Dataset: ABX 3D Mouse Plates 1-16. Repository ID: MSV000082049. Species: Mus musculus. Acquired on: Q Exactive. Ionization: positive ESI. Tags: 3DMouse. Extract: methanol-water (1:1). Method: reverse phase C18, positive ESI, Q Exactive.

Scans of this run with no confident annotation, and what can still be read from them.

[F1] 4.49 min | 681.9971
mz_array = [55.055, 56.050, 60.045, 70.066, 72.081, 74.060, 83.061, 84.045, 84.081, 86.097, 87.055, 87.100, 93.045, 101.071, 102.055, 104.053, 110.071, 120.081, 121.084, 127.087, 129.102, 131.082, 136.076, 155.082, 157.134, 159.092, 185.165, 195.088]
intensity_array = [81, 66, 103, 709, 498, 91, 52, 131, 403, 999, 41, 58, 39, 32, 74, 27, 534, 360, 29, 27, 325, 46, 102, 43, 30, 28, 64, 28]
Fragments with one fitting formula: 110.071 C5H8N3+, 86.097 C5H12N+, 84.081 C5H10N+, 72.081 C4H10N+, 70.066 C4H8N+. Possible markers: 110.071 (histidine immonium), 86.097 (leucine or isoleucine immonium), 84.081 (lysine or pipecolate immonium).

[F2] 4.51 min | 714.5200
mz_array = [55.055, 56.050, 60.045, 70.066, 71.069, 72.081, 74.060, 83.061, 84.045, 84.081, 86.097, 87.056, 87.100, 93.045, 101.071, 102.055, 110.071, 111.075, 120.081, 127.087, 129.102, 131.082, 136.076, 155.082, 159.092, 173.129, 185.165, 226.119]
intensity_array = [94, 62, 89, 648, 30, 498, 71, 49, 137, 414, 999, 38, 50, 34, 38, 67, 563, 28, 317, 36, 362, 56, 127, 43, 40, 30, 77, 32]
Formula candidates: C45H68N3O4+ (score 0.12, explains 97%). Fragments with one fitting formula: 110.071 C5H8N3+, 86.097 C5H12N+, 84.081 C5H10N+, 72.081 C4H10N+, 70.066 C4H8N+. Possible markers: 110.071 (histidine immonium), 86.097 (leucine or isoleucine immonium), 84.081 (lysine or pipecolate immonium).

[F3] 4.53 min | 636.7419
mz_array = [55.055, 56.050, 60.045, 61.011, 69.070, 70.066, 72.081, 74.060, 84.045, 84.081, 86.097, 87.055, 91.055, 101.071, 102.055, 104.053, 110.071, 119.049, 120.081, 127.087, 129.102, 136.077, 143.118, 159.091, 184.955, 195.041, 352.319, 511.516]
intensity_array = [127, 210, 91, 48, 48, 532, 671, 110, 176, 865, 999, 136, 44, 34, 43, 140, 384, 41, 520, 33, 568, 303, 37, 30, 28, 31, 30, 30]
Fragments with one fitting formula: 129.102 C6H13N2O+, 86.097 C5H12N+, 84.081 C5H10N+, 72.081 C4H10N+, 70.066 C4H8N+. Possible markers: 86.097 (leucine or isoleucine immonium), 84.081 (lysine or pipecolate immonium), 70.066 (proline immonium).

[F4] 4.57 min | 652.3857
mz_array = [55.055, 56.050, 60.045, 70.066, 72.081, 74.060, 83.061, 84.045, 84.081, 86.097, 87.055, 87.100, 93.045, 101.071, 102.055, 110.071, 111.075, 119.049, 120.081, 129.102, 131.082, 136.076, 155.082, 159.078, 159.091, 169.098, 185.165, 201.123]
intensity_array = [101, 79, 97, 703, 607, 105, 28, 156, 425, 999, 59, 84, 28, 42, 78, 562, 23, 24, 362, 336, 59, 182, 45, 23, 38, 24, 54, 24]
Formula candidates: C39H50N5O4+ (score 0.08, explains 97%). Fragments with one fitting formula: 110.071 C5H8N3+, 86.097 C5H12N+, 84.081 C5H10N+, 72.081 C4H10N+, 70.066 C4H8N+. Possible markers: 110.071 (histidine immonium), 86.097 (leucine or isoleucine immonium), 84.081 (lysine or pipecolate immonium).

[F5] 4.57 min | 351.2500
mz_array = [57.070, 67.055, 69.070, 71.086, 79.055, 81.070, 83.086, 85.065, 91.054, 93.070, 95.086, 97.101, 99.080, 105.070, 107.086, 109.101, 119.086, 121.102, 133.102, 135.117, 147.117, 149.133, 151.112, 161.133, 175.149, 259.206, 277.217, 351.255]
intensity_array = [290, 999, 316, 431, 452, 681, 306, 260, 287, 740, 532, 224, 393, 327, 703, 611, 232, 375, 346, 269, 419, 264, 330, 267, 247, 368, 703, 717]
Fragments with one fitting formula: 109.101 C8H13+, 107.086 C8H11+, 93.070 C7H9+, 81.070 C6H9+, 67.055 C5H7+.

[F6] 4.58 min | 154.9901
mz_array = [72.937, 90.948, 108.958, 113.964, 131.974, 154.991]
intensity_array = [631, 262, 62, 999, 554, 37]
Reads as inorganic or metal-containing ion.

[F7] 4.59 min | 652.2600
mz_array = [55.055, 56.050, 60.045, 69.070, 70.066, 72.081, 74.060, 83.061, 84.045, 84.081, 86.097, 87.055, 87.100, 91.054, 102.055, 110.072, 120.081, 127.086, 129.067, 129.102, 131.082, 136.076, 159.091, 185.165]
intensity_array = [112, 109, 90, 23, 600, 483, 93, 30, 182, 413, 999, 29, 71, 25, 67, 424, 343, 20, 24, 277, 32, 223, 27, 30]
Fragments with one fitting formula: 110.072 C5H8N3+, 86.097 C5H12N+, 84.081 C5H10N+, 72.081 C4H10N+, 70.066 C4H8N+. Possible markers: 110.072 (histidine immonium), 86.097 (leucine or isoleucine immonium), 84.081 (lysine or pipecolate immonium).

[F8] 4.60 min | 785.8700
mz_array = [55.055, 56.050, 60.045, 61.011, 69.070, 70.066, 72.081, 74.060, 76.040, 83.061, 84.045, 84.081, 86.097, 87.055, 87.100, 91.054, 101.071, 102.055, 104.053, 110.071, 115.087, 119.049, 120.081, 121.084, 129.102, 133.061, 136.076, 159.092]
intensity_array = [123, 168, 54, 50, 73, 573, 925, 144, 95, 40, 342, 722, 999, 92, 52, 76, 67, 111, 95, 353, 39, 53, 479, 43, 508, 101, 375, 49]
Fragments with one fitting formula: 129.102 C6H13N2O+, 86.097 C5H12N+, 84.081 C5H10N+, 72.081 C4H10N+, 70.066 C4H8N+. Possible markers: 86.097 (leucine or isoleucine immonium), 84.081 (lysine or pipecolate immonium), 70.066 (proline immonium).
